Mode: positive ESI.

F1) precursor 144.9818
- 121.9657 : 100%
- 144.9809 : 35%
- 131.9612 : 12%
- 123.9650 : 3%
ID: Reads as inorganic or metal-containing ion. It comes off at 601 s.

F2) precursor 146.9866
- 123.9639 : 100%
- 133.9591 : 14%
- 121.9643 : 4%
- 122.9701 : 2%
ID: Reads as inorganic or metal-containing ion. It comes off at 612 s.

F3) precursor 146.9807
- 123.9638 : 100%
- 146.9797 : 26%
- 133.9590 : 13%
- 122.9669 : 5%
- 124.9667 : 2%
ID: Reads as inorganic or metal-containing ion. It comes off at 628 s.

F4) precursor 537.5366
- 282.2792 : 100% "C18H36NO+"
- 537.5374 : 33% "C34H69N2O2+ (precursor)"
- 283.2812 : 30%
- 281.2931 : 23% "C18H37N2+"
- 299.3021 : 14%
- 300.3075 : 8%
- 254.2503 : 7%
- 168.0361 : 5%
- 343.2255 : 3%
- 119.0826 : 3%
- 521.5760 : 3%
- 534.2907 : 3%
- 134.9933 : 3%
- 284.2762 : 3%
- 100.1100 : 3%
- 175.0091 : 3%
- 226.9472 : 3%
- 271.2647 : 2%
ID: C34H69N2O2+; most likely C34H68N2O2 as [M+H]+. No structure assigned. This scan alone may not settle the call. It comes off at 630 s.
Structure candidates for C34H68N2O2 [M+H]+, most likely first: N-[2-(hexadecanoylamino)ethyl]hexadecanamide, CCCCCCCCCCCCCCCC(=O)NCCNC(=O)CCCCCCCCCCCCCCC: 0.45; not listed: 0.55

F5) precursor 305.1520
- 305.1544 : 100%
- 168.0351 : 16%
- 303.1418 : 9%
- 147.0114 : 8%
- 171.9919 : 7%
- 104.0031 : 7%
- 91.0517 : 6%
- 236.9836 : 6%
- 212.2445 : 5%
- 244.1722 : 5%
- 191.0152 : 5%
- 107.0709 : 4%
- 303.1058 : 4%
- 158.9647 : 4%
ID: Tentative composition C16H22ClN4+. This scan alone may not settle the call. It comes off at 620 s.

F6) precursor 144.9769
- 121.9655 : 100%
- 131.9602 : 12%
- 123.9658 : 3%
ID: Reads as inorganic or metal-containing ion. It comes off at 622 s.

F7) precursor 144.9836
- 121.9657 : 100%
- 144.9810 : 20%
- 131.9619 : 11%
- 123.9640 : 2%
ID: Tentative composition C5H2N2NaS+. This scan alone may not settle the call. Some main peaks are unassigned, so the spectrum may be mixed. It comes off at 627 s.

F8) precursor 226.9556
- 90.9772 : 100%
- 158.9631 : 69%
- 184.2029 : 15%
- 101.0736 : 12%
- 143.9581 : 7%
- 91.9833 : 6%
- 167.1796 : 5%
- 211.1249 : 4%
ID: Reads as inorganic or metal-containing ion. This scan alone may not settle the call. It comes off at 607 s.

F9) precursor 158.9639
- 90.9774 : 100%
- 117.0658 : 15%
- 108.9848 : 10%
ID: Likely salt cluster ion: C2H2O4Na3+. This scan alone may not settle the call. It comes off at 620 s.

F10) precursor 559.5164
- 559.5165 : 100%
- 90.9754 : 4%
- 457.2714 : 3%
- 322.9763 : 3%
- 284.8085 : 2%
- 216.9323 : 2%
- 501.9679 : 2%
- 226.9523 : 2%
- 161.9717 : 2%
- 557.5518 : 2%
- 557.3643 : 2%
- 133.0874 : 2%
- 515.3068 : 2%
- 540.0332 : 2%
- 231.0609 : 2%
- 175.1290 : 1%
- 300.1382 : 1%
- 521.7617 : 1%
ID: Tentative composition C34H68N2NaO2+. This ion alone may not settle the call. It comes off at 629 s.

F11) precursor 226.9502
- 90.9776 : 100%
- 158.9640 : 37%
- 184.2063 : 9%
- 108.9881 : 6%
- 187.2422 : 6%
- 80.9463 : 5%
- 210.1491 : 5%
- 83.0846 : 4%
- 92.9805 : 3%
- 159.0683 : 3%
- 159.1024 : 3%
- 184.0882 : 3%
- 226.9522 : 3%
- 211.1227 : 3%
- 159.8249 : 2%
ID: Likely salt cluster ion: C3H3O6Na4+. This scan alone may not settle the call. It comes off at 605 s.

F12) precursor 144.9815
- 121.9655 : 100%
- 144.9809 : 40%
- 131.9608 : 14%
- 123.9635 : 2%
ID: Reads as inorganic or metal-containing ion. It comes off at 625 s.

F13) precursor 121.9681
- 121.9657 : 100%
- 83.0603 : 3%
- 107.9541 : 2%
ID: Reads as inorganic or metal-containing ion. This scan alone may not settle the call. It comes off at 611 s.

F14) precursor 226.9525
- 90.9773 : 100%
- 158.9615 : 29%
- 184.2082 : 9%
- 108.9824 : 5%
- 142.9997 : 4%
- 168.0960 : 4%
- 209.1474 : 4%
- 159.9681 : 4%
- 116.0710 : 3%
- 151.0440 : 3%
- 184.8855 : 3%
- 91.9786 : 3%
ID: Likely salt cluster ion: C3H3O6Na4+. It comes off at 608 s.

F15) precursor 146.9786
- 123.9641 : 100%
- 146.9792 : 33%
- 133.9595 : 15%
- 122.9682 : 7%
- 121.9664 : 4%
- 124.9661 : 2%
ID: Reads as inorganic or metal-containing ion. It comes off at 617 s.

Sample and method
Study organism: Homo sapiens
Mass spectrometer: maXis
Study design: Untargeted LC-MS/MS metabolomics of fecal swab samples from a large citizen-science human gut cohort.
Title: AmericanGut3K dataset
Tags: Fecal
